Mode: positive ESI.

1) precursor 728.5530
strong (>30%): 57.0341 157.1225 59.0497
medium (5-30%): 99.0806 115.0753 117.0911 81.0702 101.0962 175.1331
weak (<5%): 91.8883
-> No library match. Candidate ion formulas, none certain: C37H78NO12+ (88% of fragment height). The first would be C37H74O12 as [M+NH4]+. If C37H78NO12+: fragments: 175.1331 C9H19O3+, 157.1225 C9H17O2+, 117.0911 C6H13O2+, 115.0753 C6H11O2+, 101.0962 C6H13O+, 99.0806 C6H11O+, 81.0702 C6H9+, 59.0497 C3H7O+, 57.0341 C3H5O+. RT 665 s.

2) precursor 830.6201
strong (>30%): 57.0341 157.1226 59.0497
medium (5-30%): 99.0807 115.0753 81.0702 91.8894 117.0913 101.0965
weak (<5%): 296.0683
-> Best ion formula, uncertain: C42H88NO14+. (p = 0.56). RT 673 s.
Candidates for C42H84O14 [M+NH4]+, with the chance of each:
C=CCOCC(C)OCC(C)OCC(C)OCC(C)OCC(C)OCC(C)OCC(C)OCC(C)OCC(C)OCC(C)OCC(C)OCC(C)OCC(C)O (in silico) 0.08
C=CCOC(C)COC(C)COC(C)COC(C)COC(C)COC(C)COC(C)COC(C)COC(C)COC(C)COC(C)COC(C)COC(C)CO (in silico) 0.05
other 0.87
Annotated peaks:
m/z 157.1226 C9H17O2+
m/z 117.0913 C6H13O2+
m/z 115.0753 C6H11O2+
m/z 101.0965 C6H13O+
m/z 99.0807 C6H11O+
m/z 81.0702 C6H9+
m/z 59.0497 C3H7O+
m/z 57.0341 C3H5O+

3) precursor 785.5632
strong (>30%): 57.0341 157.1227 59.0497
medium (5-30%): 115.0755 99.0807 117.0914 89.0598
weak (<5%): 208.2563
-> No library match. No formula scored well. Low-mass fragments fit 157.1227 C9H17O2+, 117.0914 C6H13O2+, 115.0755 C6H11O2+, 99.0807 C6H11O+, 89.0598 C4H9O2+, 59.0497 C3H7O+, 57.0341 C3H5O+. RT 673 s.

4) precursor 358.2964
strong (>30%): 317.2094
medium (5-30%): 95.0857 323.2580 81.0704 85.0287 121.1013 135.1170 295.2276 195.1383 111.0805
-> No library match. No formula scored well. Low-mass fragments fit 135.1170 C10H15+, 121.1013 C9H13+, 111.0805 C7H11O+, 95.0857 C7H11+, 85.0287 C4H5O2+, 81.0704 C6H9+. RT 674 s.

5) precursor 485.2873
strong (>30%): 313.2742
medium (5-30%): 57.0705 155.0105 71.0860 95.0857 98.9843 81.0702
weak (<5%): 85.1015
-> Tentatively the lipid LPG 16:0 (C22H45O9P, [M+H]+). (p = 0.69). RT 675 s.
Annotated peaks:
m/z 313.2742 C19H37O3+ loss of C3H9O6P
m/z 155.0105 C3H8O5P+
m/z 98.9843 H4O4P+
m/z 95.0857 C7H11+
m/z 85.1015 C6H13+
m/z 81.0702 C6H9+
m/z 71.0860 C5H11+
m/z 57.0705 C4H9+

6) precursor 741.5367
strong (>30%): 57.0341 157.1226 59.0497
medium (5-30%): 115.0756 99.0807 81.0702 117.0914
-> Best ion formula, uncertain: C38H77O13+. Another ion of the same compound would help confirm this. (p = 0.88). RT 675 s.
Annotated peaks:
m/z 157.1226 C9H17O2+
m/z 117.0914 C6H13O2+
m/z 115.0756 C6H11O2+
m/z 99.0807 C6H11O+
m/z 81.0702 C6H9+
m/z 59.0497 C3H7O+
m/z 57.0341 C3H5O+

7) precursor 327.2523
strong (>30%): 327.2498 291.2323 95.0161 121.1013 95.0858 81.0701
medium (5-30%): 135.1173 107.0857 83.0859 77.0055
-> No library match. No formula scored well. Losses from the precursor: 2 H2O to 291.2323. Low-mass fragments fit 135.1173 C10H15+, 121.1013 C9H13+, 107.0857 C8H11+, 95.0858 C7H11+, 83.0859 C6H11+, 81.0701 C6H9+. RT 677 s.

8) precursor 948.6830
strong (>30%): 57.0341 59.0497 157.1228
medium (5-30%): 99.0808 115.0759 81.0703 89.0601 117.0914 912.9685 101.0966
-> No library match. No formula scored well. Low-mass fragments fit 157.1228 C9H17O2+, 117.0914 C6H13O2+, 115.0759 C6H11O2+, 101.0966 C6H13O+, 99.0808 C6H11O+, 89.0601 C4H9O2+, 81.0703 C6H9+, 59.0497 C3H7O+, 57.0341 C3H5O+. RT 680 s.

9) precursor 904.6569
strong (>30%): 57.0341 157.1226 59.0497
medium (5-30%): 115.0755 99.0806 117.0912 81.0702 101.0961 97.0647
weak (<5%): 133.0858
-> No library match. No formula scored well. Low-mass fragments fit 157.1226 C9H17O2+, 117.0912 C6H13O2+, 115.0755 C6H11O2+, 101.0961 C6H13O+, 99.0806 C6H11O+, 97.0647 C6H9O+, 81.0702 C6H9+, 59.0497 C3H7O+, 57.0341 C3H5O+. RT 681 s.

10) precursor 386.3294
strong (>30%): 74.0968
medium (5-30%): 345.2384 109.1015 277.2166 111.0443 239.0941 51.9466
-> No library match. No formula scored well. Low-mass fragments fit 111.0443 C6H7O2+, 109.1015 C8H13+, 74.0968 C4H12N+. RT 684 s.

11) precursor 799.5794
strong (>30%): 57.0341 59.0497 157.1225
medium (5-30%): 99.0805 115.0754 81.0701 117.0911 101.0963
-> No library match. No formula scored well. Low-mass fragments fit 157.1225 C9H17O2+, 117.0911 C6H13O2+, 115.0754 C6H11O2+, 101.0963 C6H13O+, 99.0805 C6H11O+, 81.0701 C6H9+, 59.0497 C3H7O+, 57.0341 C3H5O+. RT 685 s.

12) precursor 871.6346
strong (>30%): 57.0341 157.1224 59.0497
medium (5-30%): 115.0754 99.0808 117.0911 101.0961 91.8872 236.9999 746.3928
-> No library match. No formula scored well. Low-mass fragments fit 157.1224 C9H17O2+, 117.0911 C6H13O2+, 115.0754 C6H11O2+, 101.0961 C6H13O+, 99.0808 C6H11O+, 59.0497 C3H7O+, 57.0341 C3H5O+. RT 705 s.

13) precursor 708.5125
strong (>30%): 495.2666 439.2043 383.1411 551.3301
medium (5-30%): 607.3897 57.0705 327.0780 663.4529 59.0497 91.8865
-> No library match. No formula scored well. Losses from the precursor: C2H7N to 663.4529. Low-mass fragments fit 59.0497 C3H7O+, 57.0705 C4H9+. RT 761 s.

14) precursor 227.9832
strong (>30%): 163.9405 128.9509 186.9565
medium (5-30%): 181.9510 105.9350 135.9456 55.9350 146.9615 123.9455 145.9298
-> Reads as inorganic or metal-containing ion. (p = 0.80). RT 901 s.

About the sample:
Instrument: Q Exactive
Study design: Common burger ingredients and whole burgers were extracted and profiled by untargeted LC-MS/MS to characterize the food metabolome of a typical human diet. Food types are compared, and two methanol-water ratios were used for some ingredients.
Extract: methanol-water 1:1
Method: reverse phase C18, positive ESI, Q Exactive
Material: Buns
Dataset: Burger ingredients common human diet
Tags: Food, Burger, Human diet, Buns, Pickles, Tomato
